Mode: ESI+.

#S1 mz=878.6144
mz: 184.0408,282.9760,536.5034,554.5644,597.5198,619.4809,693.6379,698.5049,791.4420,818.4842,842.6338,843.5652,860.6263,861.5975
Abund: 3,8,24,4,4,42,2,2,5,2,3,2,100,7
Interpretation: Ion formula probably C46H88NO14+. Another ion of the same compound would help confirm this. Some main peaks are unassigned, so the spectrum may be mixed. Observed at 23.0 min.

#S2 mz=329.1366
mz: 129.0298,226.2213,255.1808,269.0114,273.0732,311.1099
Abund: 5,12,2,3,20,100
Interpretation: Ion formula probably C19H21O5+. A better scan would help confirm this. Some main peaks are unassigned, so the spectrum may be mixed. Observed at 22.6 min.

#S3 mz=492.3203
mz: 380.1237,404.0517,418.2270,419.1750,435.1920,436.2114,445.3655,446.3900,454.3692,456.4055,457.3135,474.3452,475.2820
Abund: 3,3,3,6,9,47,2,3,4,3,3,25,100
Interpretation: Ion formula probably C28H47NO4P+. Another ion of the same compound would help confirm this. Observed at 22.5 min.

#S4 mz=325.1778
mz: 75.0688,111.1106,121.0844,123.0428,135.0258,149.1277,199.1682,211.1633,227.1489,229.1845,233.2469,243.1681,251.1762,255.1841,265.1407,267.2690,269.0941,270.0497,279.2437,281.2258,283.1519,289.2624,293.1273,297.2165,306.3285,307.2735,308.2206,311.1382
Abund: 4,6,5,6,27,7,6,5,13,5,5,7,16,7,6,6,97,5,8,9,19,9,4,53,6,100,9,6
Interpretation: Ion formula probably C21H25O3+. A better scan would help confirm this. Some main peaks are unassigned, so the spectrum may be mixed. Observed at 22.6 min.

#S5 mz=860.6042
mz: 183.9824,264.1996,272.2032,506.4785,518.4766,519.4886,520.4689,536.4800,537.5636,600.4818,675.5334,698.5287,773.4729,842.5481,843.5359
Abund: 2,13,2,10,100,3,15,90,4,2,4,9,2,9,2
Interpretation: A weak lead: Hex2Cer 34:2;O2, C46H85NO13, [M+H]+. A better scan would help confirm this. Observed at 23.0 min.
Fragment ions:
518.4766 C30H64NO5+
520.4689 C33H62NO3+
675.5334 C38H75O9+
698.5287 C43H72NO6+

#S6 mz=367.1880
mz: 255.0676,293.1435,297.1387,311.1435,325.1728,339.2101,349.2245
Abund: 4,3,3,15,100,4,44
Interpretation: Ion formula probably C23H27O4+. A better scan would help confirm this. Some main peaks are unassigned, so the spectrum may be mixed. Observed at 22.6 min.

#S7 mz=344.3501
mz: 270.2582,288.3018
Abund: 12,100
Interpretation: Composition C21H46NO2+; not identified further. A better scan would help confirm this. Observed at 22.9 min.

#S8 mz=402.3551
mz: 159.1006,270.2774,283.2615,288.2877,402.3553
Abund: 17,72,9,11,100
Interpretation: Ion formula probably C23H48NO4+. Observed at 23.0 min.
Fragment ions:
159.1006 C8H15O3+
270.2774 C17H36NO+
283.2615 C18H35O2+
288.2877 C17H38NO2+
402.3553 precursor

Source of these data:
Organism or sample type: Homo sapiens
Instrument: LTQ Orbitrap Velos
Preparation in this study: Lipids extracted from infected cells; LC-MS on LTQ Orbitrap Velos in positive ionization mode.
Sample metadata: material: cells; strain: 2B4; treatment: icSARS-CoV delta ORF6 mutant infection; time: 72 h post-infection; dose: MOI 5; method: lipidomics, positive ionization, LTQ Orbitrap Velos
Title: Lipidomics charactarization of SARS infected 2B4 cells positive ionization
Tags: proteomics
